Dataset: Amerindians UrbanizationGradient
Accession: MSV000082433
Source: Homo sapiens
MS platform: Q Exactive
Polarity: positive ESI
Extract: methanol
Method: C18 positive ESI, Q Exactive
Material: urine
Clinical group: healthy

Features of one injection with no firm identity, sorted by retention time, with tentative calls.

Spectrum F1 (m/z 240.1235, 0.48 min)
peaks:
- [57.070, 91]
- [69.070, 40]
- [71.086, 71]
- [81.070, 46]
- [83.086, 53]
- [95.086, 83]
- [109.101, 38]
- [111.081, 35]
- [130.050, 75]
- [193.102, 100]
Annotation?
Tentative composition C12H18NO4+. The call may need more than this one scan. (p = 0.64).
Ranked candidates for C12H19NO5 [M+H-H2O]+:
- 2-[[(E)-hept-2-enoyl]amino]pentanedioic acid, CCCCC=CC(=O)NC(CCC(=O)O)C(=O)O 0.20
- none of these 0.80
Annotated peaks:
- 130.050 C5H8NO3+
- 111.081 C7H11O+
- 109.101 C8H13+
- 95.086 C7H11+
- 83.086 C6H11+
- 81.070 C6H9+
- 71.086 C5H11+
- 69.070 C5H9+
- 57.070 C4H9+

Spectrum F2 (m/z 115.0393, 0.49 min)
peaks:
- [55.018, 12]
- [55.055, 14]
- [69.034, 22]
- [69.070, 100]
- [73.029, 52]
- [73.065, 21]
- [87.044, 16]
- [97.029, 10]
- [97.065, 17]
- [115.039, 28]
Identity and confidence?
Likely formula C5H6O3 ([M+H]+, ion C5H7O3+).

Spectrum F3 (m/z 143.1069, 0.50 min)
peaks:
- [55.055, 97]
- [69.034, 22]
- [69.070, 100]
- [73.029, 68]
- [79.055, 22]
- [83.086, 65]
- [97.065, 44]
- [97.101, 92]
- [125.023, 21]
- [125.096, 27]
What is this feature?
Likely formula C8H14O2 ([M+H]+, ion C8H15O2+). (p = 0.72).
Ranked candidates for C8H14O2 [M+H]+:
- gamma-Octanolactone, CCCCC1CCC(=O)O1 0.20
- CCCC1CCCC(=O)O1 0.15
- 5-butan-2-yloxolan-2-one, CCC(C)C1CCC(=O)O1 0.03
- none of these 0.62
Annotated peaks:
- 125.096 C8H13O+ (loss of H2O)
- 97.101 C7H13+ (loss of CH2O2)
- 97.065 C6H9O+ (loss of C2H6O)
- 83.086 C6H11+ (loss of C2H4O2)
- 79.055 C6H7+ (loss of C2H8O2)
- 73.029 C3H5O2+ (loss of C5H10)
- 69.070 C5H9+ (loss of C3H6O2)
- 69.034 C4H5O+ (loss of C4H10O)
- 55.055 C4H7+ (loss of C4H8O2)

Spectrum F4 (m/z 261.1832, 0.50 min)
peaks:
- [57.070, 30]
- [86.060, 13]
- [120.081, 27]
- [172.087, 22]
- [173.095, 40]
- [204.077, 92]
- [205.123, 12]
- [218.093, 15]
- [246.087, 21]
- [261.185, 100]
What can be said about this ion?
By mass alone: 57.070 C4H9+.

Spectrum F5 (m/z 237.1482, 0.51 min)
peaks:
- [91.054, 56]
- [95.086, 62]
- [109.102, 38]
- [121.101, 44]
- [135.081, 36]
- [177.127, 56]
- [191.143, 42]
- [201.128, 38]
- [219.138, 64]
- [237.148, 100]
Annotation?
Losses from the precursor: H2O to 219.138, 2 H2O to 201.128, CH2O2 to 191.143, C2H4O2 to 177.127. By mass alone: 121.101 C9H13+, 109.102 C8H13+, 95.086 C7H11+, 91.054 C7H7+. Possible markers: 91.054 (benzyl or tropylium).

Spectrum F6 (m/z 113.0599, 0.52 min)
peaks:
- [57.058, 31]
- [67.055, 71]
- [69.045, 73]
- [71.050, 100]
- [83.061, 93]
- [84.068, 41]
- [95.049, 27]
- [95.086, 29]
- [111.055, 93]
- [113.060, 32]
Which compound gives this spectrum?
Likely formula C6H8O2 ([M+H]+, ion C6H9O2+).

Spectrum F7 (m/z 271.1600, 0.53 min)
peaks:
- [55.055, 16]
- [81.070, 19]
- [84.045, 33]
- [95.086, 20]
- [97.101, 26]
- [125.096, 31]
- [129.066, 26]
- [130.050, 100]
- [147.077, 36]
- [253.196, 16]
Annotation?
By mass alone: 84.045 C4H6NO+, 55.055 C4H7+. Possible markers: 84.045 (glutamate or glutamine fragment).

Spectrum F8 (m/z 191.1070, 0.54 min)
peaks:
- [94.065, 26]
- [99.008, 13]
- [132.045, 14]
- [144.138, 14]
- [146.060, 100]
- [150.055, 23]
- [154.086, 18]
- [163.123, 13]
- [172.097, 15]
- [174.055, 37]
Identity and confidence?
Composition C12H15O2+; not identified further. A better scan would help confirm this. Some main peaks are unassigned, so the spectrum may be mixed.
